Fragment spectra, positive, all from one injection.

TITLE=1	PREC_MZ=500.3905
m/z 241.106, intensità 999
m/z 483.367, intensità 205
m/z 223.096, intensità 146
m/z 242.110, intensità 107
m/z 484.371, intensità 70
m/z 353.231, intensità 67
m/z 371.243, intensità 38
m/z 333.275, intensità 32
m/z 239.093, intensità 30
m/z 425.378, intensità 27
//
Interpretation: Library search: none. No formula scored well. Retention 11.7 min.

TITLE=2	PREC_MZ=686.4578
m/z 445.185, intensità 999 C24H29O8+
m/z 501.247, intensità 479 C28H37O8+
m/z 686.463, intensità 396 precursor
m/z 279.122, intensità 384 C15H19O5+
m/z 446.189, intensità 273
m/z 557.309, intensità 225 C32H45O8+
m/z 502.253, intensità 151
m/z 558.316, intensità 76
m/z 219.172, intensità 76 C15H23O+
m/z 335.184, intensità 72 C19H27O5+
//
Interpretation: Ion formula probably C40H64NO8+. Estimated probability 0.61. Retention 11.6 min.
Chance of each structure for C40H60O8 [M+NH4]+: CC(C)(C)c1cc(CCC(=O)OCC2(COC(=O)CCc3cc(C(C)(C)C)c(O)c(C(C)(C)C)c3)COCOC2)cc(C(C)(C)C)c1O (in silico) (20%); none of these (80%)

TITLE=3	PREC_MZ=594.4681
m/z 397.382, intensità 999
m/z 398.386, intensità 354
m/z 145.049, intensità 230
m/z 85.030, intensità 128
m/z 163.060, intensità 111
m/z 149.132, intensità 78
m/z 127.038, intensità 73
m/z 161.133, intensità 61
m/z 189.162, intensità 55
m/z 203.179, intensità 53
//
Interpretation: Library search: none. No formula scored well. Retention 11.3 min.

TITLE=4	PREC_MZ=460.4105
m/z 425.377, intensità 999 C30H49O+ (loss of H2O + NH3)
m/z 257.225, intensità 614 C19H29+
m/z 443.385, intensità 310 C30H51O2+ (loss of NH3)
m/z 255.121, intensità 307
m/z 191.178, intensità 241 C14H23+
m/z 426.383, intensità 237
m/z 153.128, intensità 219 C10H17O+
m/z 109.100, intensità 202 C8H13+
m/z 163.146, intensità 199 C12H19+
m/z 123.116, intensità 187 C9H15+
//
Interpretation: Ion C30H54NO2+, likely [M+NH4]+ of C30H50O2; structure open. Estimated probability 0.90. Retention 11.7 min.

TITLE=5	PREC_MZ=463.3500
m/z 463.354, intensità 999 precursor
m/z 409.381, intensità 269
m/z 191.178, intensità 145
m/z 427.391, intensità 114
m/z 135.116, intensità 84 C10H15+
m/z 410.385, intensità 79
m/z 168.037, intensità 67
m/z 137.131, intensità 59
m/z 163.146, intensità 50
m/z 149.130, intensità 49
//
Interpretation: Ion C30H48NaO2+, likely [M+Na]+ of C30H48O2; structure open. This ion alone may not settle the call. Estimated probability 0.89. Retention 11.4 min.

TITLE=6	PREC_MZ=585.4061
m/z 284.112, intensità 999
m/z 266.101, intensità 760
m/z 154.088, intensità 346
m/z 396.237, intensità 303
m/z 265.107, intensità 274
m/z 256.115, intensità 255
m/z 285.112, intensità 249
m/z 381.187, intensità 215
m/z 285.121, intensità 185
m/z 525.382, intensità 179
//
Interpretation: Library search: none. No formula scored well. Precursor loses C2H4O2 to 525.382. Retention 11.4 min.

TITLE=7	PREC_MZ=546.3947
m/z 185.080, intensità 999 C9H13O4+
m/z 225.074, intensità 415 C11H13O5+
m/z 245.100, intensità 414 C11H17O6+
m/z 281.137, intensità 217 C15H21O5+
m/z 355.210, intensità 167
m/z 357.225, intensità 158 C19H33O6+
m/z 186.083, intensità 107
m/z 139.075, intensità 95 C8H11O2+
m/z 167.069, intensità 95 C9H11O3+
m/z 356.215, intensità 72
//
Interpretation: Ion C29H56NO8+, likely [M+NH4]+ of C29H52O8; structure open. Estimated probability 0.79. Retention 11.4 min.

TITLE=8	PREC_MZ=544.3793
m/z 281.136, intensità 999 C15H21O5+
m/z 225.075, intensità 884 C11H13O5+
m/z 355.210, intensità 647 C19H31O6+
m/z 411.270, intensità 413 C23H39O6+
m/z 185.080, intensità 199 C9H13O4+
m/z 282.142, intensità 176
m/z 412.273, intensità 142
m/z 356.214, intensità 118
m/z 226.079, intensità 112
m/z 357.224, intensità 95 C19H33O6+
//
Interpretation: Ion formula probably C29H54NO8+. Estimated probability 0.68. Retention 11.2 min.

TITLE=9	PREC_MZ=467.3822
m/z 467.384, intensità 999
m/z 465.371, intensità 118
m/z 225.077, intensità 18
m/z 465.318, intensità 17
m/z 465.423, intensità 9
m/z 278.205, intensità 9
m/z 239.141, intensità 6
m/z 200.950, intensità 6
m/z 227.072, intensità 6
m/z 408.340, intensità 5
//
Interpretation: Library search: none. Tentative formulas, best first: C27H51N2O4+ (60% of fragment height). Retention 11.1 min.

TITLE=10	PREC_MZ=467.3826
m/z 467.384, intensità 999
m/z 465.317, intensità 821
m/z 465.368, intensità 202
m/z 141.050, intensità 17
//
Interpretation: Ion formula probably C30H52NaO2+. This ion alone may not settle the call. Retention 11.5 min.

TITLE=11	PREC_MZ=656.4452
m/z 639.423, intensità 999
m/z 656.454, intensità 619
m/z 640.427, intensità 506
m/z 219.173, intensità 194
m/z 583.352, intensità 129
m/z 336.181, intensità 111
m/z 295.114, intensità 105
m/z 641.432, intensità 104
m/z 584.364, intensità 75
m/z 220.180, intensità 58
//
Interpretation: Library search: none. Tentative formulas, best first: C34H62N3O9+ (95% of fragment height); C39H62NO7+ (95% of fragment height). Precursor loses NH3 to 639.423. Retention 11.2 min.

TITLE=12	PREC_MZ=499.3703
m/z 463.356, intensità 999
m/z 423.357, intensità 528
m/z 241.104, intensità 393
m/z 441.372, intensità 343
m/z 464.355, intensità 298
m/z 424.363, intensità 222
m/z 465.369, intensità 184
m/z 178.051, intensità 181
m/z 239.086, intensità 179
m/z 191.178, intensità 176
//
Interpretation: Ion formula probably C30H52NaO4+. This ion alone may not settle the call. Estimated probability 0.64. Retention 11.5 min.

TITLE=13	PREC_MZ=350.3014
m/z 273.255, intensità 999 C20H33+ (loss of C2H7NO2)
m/z 191.178, intensità 257 C14H23+
m/z 274.262, intensità 198
m/z 189.161, intensità 105
m/z 217.194, intensità 100 C16H25+
m/z 163.149, intensità 92 C12H19+
m/z 137.132, intensità 91 C10H17+
m/z 149.130, intensità 88
m/z 203.178, intensità 73 C15H23+
m/z 177.165, intensità 69 C13H21+
//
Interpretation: Ion formula C22H40NO2+; adduct and structure open. This scan alone may not settle the call. Estimated probability 0.94. Retention 11.3 min.

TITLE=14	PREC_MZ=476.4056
m/z 123.117, intensità 999 C9H15+
m/z 169.121, intensità 985 C10H17O2+
m/z 151.111, intensità 341 C10H15O+
m/z 459.381, intensità 336 C30H51O3+ (loss of NH3)
m/z 476.408, intensità 258 precursor
m/z 441.370, intensità 252 C30H49O2+ (loss of H2O + NH3)
m/z 289.249, intensità 224
m/z 307.262, intensità 205 C20H35O2+
m/z 153.125, intensità 193 C10H17O+
m/z 275.234, intensità 182 C19H31O+
//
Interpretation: Ion formula probably C30H54NO3+. Estimated probability 0.63. Retention 10.7 min.

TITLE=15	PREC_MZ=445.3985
m/z 427.393, intensità 999 C30H51O+ (loss of H2O)
m/z 177.163, intensità 547 C13H21+
m/z 149.132, intensità 537 C11H17+
m/z 241.105, intensità 423
m/z 95.088, intensità 410
m/z 167.033, intensità 387
m/z 163.147, intensità 374 C12H19+
m/z 285.257, intensità 339 C21H33+
m/z 85.065, intensità 280 C5H9O+
m/z 109.100, intensità 277 C8H13+
//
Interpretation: Ion formula probably C30H53O2+. This scan alone may not settle the call. Estimated probability 0.80. Retention 11.1 min.

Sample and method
Source given for the study: eudicotyledons
MS platform: Maxis II q-TOF
Preparation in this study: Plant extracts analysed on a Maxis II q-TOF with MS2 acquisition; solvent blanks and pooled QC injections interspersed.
Material: stem
Dataset: Various plant parts
